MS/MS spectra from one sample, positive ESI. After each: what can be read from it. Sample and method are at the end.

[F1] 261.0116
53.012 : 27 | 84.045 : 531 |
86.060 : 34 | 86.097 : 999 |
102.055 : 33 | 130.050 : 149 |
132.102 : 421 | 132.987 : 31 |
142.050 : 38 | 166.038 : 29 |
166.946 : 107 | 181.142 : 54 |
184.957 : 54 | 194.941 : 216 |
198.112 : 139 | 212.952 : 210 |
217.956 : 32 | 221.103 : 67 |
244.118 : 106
Unassigned. tR 1.8 min.

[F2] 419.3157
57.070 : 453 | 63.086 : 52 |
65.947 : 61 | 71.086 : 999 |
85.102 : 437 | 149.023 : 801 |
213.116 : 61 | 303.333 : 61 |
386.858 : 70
Likely formula C26H42O4 ([M+H]+, ion C26H43O4+). Class: Benzene and substituted derivatives. tR 3.2 min.
Peak assignments: 57.070 C4H9+ | 71.086 C5H11+ | 85.102 C6H13+ | 149.023 C8H5O3+
Possible structures for C26H42O4 [M+H]+ (probability): Diisononyl phthalate, CC(C)CCCCCCOC(=O)c1ccccc1C(=O)OCCCCCCC(C)C 0.30 | Bis(3,5,5-trimethylhexyl) phthalate, CC(CCOC(=O)c1ccccc1C(=O)OCCC(C)CC(C)(C)C)CC(C)(C)C 0.05 | bis(2,4-dimethylheptyl) benzene-1,2-dicarboxylate, CCCC(C)CC(C)COC(=O)c1ccccc1C(=O)OCC(C)CC(C)CCC 0.03 | not listed 0.62

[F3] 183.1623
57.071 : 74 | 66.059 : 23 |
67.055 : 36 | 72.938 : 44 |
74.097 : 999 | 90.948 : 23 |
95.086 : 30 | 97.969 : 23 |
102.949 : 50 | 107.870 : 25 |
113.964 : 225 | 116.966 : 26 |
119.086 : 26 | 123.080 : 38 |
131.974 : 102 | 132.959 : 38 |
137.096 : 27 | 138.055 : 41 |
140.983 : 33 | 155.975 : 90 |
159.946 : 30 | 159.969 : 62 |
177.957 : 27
Fragments with one fitting formula: 74.097 C4H12N+. tR 2.5 min.

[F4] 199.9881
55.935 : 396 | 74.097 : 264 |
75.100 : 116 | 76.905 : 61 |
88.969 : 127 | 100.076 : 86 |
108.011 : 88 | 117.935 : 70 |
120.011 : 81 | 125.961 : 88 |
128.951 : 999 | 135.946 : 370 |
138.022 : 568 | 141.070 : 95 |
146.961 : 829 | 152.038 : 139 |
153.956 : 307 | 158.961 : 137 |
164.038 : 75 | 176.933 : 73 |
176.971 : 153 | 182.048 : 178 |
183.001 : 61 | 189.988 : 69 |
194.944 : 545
Reads as inorganic or metal-containing ion. tR 2.3 min.

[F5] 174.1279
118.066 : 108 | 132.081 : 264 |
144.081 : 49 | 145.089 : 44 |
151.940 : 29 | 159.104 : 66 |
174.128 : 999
[M+H]+ of C12H15N, probably 2,2,4-Trimethyl-1,2-dihydroquinoline, CC1=CC(C)(C)Nc2ccccc21. tR 3.0 min.
Peak assignments: 118.066 C8H8N+ (loss of C4H8) | 132.081 C9H10N+ (loss of C3H6) | 144.081 C10H10N+ (loss of C2H6) | 145.089 C10H11N+• | 159.104 C11H13N+• | 174.128 C12H16N+ (precursor)
Possible structures for C12H15N [M+H]+ (probability): 2,2,4-Trimethyl-1,2-dihydroquinoline, CC1=CC(C)(C)Nc2ccccc21 0.82 | not listed 0.18

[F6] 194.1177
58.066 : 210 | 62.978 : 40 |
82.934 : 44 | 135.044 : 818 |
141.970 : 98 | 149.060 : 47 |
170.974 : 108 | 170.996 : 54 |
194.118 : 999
[M]+ of C11H16NO2; best candidate, uncertain: (4-carboxyphenyl)methyl-trimethylazanium, C[N+](C)(C)Cc1ccc(C(=O)O)cc1. tR 3.3 min.
Peak assignments: 58.066 C3H8N+ (loss of C8H8O2) | 135.044 C8H7O2+ (loss of C3H9N) | 149.060 C9H9O2+ (loss of C2H7N) | 194.118 C11H16NO2+ (precursor)
Possible structures for C11H16NO2 [M]+ (probability): (4-carboxyphenyl)methyl-trimethylazanium, C[N+](C)(C)Cc1ccc(C(=O)O)cc1 0.55 | (3-carboxyphenyl)methyl-trimethylazanium, C[N+](C)(C)Cc1cccc(C(=O)O)c1 0.06 | not listed 0.39

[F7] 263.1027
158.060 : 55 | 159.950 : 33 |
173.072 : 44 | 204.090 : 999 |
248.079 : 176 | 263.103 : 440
Likely formula C13H14N2O4 ([M+H]+, ion C13H15N2O4+). tR 1.4 min.
Peak assignments: 158.060 C10H8NO+ (loss of C3H7NO3) | 173.072 C10H9N2O+ (loss of C3H6O3) | 204.090 C11H12N2O2+• | 263.103 C13H15N2O4+ (precursor)

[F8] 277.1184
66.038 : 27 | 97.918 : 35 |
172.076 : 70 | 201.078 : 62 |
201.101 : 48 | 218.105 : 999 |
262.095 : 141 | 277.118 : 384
Likely formula C14H16N2O4 ([M+H]+, ion C14H17N2O4+). tR 1.7 min.
Peak assignments: 172.076 C11H10NO+ (loss of C3H7NO3) | 218.105 C12H14N2O2+• | 262.095 C13H14N2O4+• | 277.118 C14H17N2O4+ (precursor)

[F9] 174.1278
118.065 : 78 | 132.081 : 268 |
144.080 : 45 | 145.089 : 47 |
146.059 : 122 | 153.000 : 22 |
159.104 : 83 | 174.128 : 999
[M+H]+ of C12H15N, probably 2,2,4-Trimethyl-1,2-dihydroquinoline, CC1=CC(C)(C)Nc2ccccc21. tR 2.2 min.
Peak assignments: 118.065 C8H8N+ (loss of C4H8) | 132.081 C9H10N+ (loss of C3H6) | 144.080 C10H10N+ (loss of C2H6) | 145.089 C10H11N+• | 159.104 C11H13N+• | 174.128 C12H16N+ (precursor)
Possible structures for C12H15N [M+H]+ (probability): 2,2,4-Trimethyl-1,2-dihydroquinoline, CC1=CC(C)(C)Nc2ccccc21 0.75 | not listed 0.25

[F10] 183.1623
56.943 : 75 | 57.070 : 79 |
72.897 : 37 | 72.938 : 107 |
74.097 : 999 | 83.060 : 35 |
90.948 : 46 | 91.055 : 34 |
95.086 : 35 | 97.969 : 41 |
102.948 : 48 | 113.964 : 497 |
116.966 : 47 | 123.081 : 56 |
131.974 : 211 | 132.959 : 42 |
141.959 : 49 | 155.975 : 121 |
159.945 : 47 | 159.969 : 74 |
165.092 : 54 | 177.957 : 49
Fragments with one fitting formula: 74.097 C4H12N+. tR 3.1 min.

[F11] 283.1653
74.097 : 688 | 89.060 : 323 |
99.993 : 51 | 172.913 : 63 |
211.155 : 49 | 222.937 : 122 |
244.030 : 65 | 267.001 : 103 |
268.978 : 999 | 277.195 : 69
Ion formula probably C14H23N2O4+. This ion alone may not settle the call. Some main peaks are unassigned, so the spectrum may be mixed. tR 1.7 min.

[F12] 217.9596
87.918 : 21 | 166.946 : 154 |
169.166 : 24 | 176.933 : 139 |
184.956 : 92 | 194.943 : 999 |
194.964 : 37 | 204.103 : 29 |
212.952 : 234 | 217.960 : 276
Reads as inorganic or metal-containing ion. tR 3.4 min.

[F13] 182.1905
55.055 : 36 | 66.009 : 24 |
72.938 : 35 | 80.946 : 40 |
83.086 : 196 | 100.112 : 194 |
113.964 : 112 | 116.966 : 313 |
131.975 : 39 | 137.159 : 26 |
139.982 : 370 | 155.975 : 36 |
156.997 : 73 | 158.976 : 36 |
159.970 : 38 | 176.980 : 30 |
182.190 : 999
Composition C12H24N+; not identified further. tR 3.3 min.

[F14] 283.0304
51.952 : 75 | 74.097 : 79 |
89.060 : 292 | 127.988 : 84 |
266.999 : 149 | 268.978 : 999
Fragments with one fitting formula: 74.097 C4H12N+. tR 2.3 min.

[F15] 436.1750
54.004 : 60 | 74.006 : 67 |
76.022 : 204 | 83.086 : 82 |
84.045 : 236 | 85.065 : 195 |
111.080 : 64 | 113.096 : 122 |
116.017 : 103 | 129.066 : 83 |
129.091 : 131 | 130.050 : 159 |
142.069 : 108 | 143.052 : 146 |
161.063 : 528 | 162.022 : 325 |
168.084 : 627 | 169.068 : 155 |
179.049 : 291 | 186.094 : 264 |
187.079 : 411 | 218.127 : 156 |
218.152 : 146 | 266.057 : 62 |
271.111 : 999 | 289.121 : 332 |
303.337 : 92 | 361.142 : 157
Fragments with one fitting formula: 129.091 C7H13O2+, 129.066 C5H9N2O2+, 111.080 C7H11O+, 85.065 C5H9O+, 84.045 C4H6NO+, 83.086 C6H11+. Commonly read as 84.045 (glutamate or glutamine fragment), though other structures fit. tR 2.7 min.

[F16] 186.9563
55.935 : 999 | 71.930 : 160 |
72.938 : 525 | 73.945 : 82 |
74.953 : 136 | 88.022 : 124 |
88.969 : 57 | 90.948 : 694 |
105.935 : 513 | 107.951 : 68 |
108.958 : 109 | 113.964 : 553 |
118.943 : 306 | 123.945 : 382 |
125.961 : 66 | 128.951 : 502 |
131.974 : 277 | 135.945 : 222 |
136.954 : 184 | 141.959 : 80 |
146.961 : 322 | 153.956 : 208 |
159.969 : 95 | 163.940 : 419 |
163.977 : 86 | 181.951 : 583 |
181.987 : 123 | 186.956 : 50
Reads as inorganic or metal-containing ion. tR 2.6 min.

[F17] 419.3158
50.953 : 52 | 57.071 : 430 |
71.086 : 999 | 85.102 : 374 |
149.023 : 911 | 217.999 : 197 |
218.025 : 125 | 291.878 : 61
Likely formula C26H42O4 ([M+H]+, ion C26H43O4+). Class: Benzene and substituted derivatives. tR 1.8 min.
Peak assignments: 57.071 C4H9+ | 71.086 C5H11+ | 85.102 C6H13+ | 149.023 C8H5O3+
Possible structures for C26H42O4 [M+H]+ (probability): Diisononyl phthalate, CC(C)CCCCCCOC(=O)c1ccccc1C(=O)OCCCCCCC(C)C 0.30 | Bis(3,5,5-trimethylhexyl) phthalate, CC(CCOC(=O)c1ccccc1C(=O)OCCC(C)CC(C)(C)C)CC(C)(C)C 0.05 | bis(2,4-dimethylheptyl) benzene-1,2-dicarboxylate, CCCC(C)CC(C)COC(=O)c1ccccc1C(=O)OCC(C)CC(C)CCC 0.03 | not listed 0.62

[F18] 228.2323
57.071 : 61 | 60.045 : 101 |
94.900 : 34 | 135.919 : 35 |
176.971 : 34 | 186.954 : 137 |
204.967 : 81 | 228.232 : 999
Ion formula probably C14H30NO+. tR 2.4 min.

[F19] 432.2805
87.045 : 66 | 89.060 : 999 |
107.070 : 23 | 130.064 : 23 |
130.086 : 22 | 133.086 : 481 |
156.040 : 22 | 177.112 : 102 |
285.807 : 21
[M+NH4]+ of C18H38O10, probably Nonaethylene glycol, OCCOCCOCCOCCOCCOCCOCCOCCOCCO. tR 3.1 min.
Peak assignments: 87.045 C4H7O2+ | 89.060 C4H9O2+ | 133.086 C6H13O3+ | 177.112 C8H17O4+
Possible structures for C18H38O10 [M+NH4]+ (probability): Nonaethylene glycol, OCCOCCOCCOCCOCCOCCOCCOCCOCCO 0.86 | not listed 0.14

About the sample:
Sample origin: Chondrus crispus
Mass spectrometer: Q Exactive HF
Preparation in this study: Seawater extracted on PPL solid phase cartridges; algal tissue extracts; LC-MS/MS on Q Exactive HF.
Run details: setting: kelp forest site 2; material: algal tissue extract
Title: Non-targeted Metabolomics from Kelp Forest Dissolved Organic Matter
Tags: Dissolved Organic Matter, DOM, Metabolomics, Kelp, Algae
